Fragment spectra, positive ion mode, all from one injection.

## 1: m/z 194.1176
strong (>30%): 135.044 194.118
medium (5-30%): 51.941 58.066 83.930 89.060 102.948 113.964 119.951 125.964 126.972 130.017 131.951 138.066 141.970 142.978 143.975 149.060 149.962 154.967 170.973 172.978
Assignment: The ion is C11H16NO2+. This scan alone may not settle the call. Eluted at 125 s.

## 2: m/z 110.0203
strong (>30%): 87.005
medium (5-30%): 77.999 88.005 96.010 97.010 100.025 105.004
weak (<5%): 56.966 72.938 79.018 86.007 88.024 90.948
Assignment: Probably not a sample metabolite as such: magnesium adduct ion, MgC2H4N3O+. Eluted at 128 s.

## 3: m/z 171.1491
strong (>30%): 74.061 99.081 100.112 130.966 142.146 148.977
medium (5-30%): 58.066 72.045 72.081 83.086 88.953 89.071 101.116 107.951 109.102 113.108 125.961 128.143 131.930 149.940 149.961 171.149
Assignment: C9H19N2O+; most likely C9H18N2O as [M+H]+. No structure assigned. Eluted at 126 s.
Annotated peaks: 58.066 C3H8N+ (loss of C6H11NO); 72.045 C3H6NO+ (loss of C6H13N); 72.081 C4H10N+ (loss of C5H9NO); 74.061 C3H8NO+ (loss of C6H11N); 83.086 C6H11+ (loss of C3H8N2O); 89.071 C3H9N2O+ (loss of C6H10); 99.081 C6H11O+ (loss of C3H8N2); 100.112 C6H14N+ (loss of C3H5NO); 109.102 C8H13+ (loss of CH6N2O); 113.108 C6H13N2+ (loss of C3H6O); 128.143 C8H18N+ (loss of HNCO); 171.149 C9H19N2O+ (precursor)

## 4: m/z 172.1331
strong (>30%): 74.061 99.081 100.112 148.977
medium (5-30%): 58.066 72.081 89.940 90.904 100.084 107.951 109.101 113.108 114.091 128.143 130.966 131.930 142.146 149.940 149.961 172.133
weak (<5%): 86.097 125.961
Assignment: C9H18NO2+; most likely C9H17NO2 as [M+H]+. No structure assigned. Eluted at 127 s.
Annotated peaks: 58.066 C3H8N+ (loss of C6H10O2); 72.081 C4H10N+ (loss of C5H8O2); 74.061 C3H8NO+ (loss of C6H10O); 86.097 C5H12N+ (loss of C4H6O2); 99.081 C6H11O+ (loss of C3H7NO); 100.112 C6H14N+ (loss of C3H4O2); 109.101 C8H13+ (loss of CH5NO2); 114.091 C6H12NO+ (loss of C3H6O); 128.143 C8H18N+ (loss of CO2); 172.133 C9H18NO2+ (precursor)

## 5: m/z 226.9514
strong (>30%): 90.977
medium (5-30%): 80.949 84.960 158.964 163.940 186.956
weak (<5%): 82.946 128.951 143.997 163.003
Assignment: Reads as inorganic or metal-containing ion. Eluted at 126 s.

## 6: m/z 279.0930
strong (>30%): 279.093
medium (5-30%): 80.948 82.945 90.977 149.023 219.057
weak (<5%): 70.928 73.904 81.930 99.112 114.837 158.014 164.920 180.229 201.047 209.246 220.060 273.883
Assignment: Ion formula probably C18H16OP+. This scan alone may not settle the call. Eluted at 120 s.

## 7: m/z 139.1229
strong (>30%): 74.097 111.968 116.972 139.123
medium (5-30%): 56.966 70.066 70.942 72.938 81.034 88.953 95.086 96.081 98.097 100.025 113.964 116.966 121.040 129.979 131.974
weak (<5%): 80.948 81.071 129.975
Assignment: Ion formula probably C8H15N2+. The call may need more than this one scan. Much of the strong signal is not assigned to this ion. Eluted at 121 s.

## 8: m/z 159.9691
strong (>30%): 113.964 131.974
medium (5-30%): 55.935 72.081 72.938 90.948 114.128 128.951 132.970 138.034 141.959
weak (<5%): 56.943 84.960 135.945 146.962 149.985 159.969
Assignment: Reads as inorganic or metal-containing ion. Eluted at 123 s.

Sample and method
Source: Homo sapiens
MS platform: Q Exactive
Sample metadata: material: blood plasma
Title: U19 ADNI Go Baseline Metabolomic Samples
